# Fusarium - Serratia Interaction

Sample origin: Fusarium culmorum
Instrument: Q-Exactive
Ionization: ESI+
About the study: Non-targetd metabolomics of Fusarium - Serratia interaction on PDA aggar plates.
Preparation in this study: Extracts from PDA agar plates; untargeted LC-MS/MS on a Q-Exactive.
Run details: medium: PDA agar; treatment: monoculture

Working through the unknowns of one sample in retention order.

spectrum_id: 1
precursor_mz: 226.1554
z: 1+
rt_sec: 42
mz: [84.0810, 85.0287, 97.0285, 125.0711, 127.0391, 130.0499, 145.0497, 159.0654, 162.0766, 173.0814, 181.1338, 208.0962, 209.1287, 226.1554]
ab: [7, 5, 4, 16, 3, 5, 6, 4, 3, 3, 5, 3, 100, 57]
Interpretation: Ion formula probably C11H20N3O2+. Likely class: Carboxylic acids and derivatives. Estimated probability 0.81.
Possible structures for C11H19N3O2 [M+H]+ (probability): NCCCCC1NC(=O)C2CCCN2C1=O 24%; not listed 76%
Peak formulas, by exact mass: 226.1554 = C11H20N3O2+ precursor; 209.1287 = C11H17N2O2+ (NH3 lost); 181.1338 = C10H17N2O+ (CH3NO lost); 125.0711 = C6H9N2O+; 85.0287 = C4H5O2+; 84.0810 = C5H10N+

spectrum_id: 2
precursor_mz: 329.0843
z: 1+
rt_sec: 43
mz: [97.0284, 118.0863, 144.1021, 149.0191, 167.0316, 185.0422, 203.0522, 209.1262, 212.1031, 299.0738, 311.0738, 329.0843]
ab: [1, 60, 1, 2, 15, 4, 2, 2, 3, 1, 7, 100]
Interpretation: Likely formula C12H18O9 ([M+Na]+, ion C12H18NaO9+).

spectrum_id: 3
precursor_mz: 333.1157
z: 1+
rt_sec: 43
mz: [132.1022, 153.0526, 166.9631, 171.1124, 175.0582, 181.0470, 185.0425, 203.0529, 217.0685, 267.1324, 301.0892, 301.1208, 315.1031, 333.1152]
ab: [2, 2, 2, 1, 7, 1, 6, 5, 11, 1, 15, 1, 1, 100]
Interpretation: Likely formula C12H22O9 ([M+Na]+, ion C12H22NaO9+). Estimated probability 0.80.
Peak formulas, by exact mass: 333.1152 = C12H22NaO9+ precursor; 301.0892 = C11H18NaO8+ (CH4O lost); 217.0685 = C7H14NaO6+; 203.0529 = C6H12NaO6+; 185.0425 = C6H10NaO5+; 181.0470 = C7H10NaO4+; 175.0582 = C5H12NaO5+; 153.0526 = C6H10NaO3+

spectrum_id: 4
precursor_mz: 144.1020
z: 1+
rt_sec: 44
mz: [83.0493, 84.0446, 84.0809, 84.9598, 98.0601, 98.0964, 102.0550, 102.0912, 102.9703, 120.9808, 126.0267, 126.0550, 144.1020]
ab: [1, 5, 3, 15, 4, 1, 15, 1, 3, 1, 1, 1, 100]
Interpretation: Ion formula C7H14NO2+; adduct and structure open. Estimated probability 1.00.
Peak formulas, by exact mass: 144.1020 = C7H14NO2+ precursor; 102.0550 = C4H8NO2+ (C3H6 lost); 98.0964 = C6H12N+ (CH2O2 lost); 98.0601 = C5H8NO+ (C2H6O lost); 84.0809 = C5H10N+ (C2H4O2 lost); 84.0446 = C4H6NO+ (C3H8O lost)

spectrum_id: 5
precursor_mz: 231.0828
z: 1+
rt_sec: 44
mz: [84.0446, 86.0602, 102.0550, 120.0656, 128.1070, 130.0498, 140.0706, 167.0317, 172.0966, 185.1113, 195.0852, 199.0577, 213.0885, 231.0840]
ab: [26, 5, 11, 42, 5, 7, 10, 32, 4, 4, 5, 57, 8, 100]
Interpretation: No formula scored well. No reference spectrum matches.

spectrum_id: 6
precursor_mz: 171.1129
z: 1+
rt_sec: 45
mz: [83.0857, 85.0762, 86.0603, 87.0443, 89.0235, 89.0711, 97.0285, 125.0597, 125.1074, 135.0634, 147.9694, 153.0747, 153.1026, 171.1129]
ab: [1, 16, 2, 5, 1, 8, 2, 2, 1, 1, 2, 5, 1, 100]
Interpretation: Likely formula C8H14N2O2 ([M+H]+, ion C8H15N2O2+). Estimated probability 0.86.
Possible structures for C8H14N2O2 [M+H]+ (probability): 4-(3,4-dihydro-2H-pyrrol-5-ylamino)butanoic acid, O=C(O)CCCNC1=NCCC1 24%; 4-(2-iminopyrrolidin-1-yl)butanoic acid, N=C1CCCN1CCCC(=O)O 7%; not listed 69%
Peak formulas, by exact mass: 171.1129 = C8H15N2O2+ precursor; 153.1026 = C8H13N2O+ (H2O lost); 125.1074 = C7H13N2+ (CH2O2 lost); 125.0597 = C7H9O2+ (CH6N2 lost); 97.0285 = C5H5O2+ (C3H10N2 lost); 89.0711 = C3H9N2O+ (C5H6O lost); 87.0443 = C4H7O2+ (C4H8N2 lost); 86.0603 = C4H8NO+ (C4H7NO lost); 85.0762 = C4H9N2+ (C4H6O2 lost); 83.0857 = C6H11+ (C2H4N2O2 lost)

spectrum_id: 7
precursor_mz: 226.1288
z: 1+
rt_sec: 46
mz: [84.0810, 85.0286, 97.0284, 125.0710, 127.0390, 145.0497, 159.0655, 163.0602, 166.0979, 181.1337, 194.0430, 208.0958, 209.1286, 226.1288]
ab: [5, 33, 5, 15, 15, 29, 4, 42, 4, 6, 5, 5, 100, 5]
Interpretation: Likely formula C8H16O6 ([M+NH4]+, ion C8H20NO6+). Likely class: Organooxygen compounds. Estimated probability 0.81.
Possible structures for C8H16O6 [M+NH4]+ (probability): Eleutheroside C, CCOC1OC(CO)C(O)C(O)C1O 32%; not listed 68%
Peak formulas, by exact mass: 226.1288 = C8H20NO6+ precursor; 163.0602 = C6H11O5+ (C2H9NO lost); 145.0497 = C6H9O4+ (C2H11NO2 lost); 127.0390 = C6H7O3+ (C2H13NO3 lost); 97.0284 = C5H5O2+; 85.0286 = C4H5O2+

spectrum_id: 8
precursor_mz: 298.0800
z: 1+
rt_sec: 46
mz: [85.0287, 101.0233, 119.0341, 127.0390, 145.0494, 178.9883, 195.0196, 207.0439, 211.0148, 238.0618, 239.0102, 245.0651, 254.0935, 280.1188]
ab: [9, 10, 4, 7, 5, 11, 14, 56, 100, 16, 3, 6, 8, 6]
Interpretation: Low-mass fragments fit 101.0233 C4H5O3+, 85.0287 C4H5O2+. No formula scored well. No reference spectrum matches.
